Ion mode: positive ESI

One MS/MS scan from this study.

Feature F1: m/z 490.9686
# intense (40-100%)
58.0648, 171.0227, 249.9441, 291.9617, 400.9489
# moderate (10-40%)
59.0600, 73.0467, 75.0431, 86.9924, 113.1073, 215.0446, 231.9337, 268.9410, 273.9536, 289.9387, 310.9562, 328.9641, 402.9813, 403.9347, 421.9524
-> Likely inorganic or metal-containing ion.
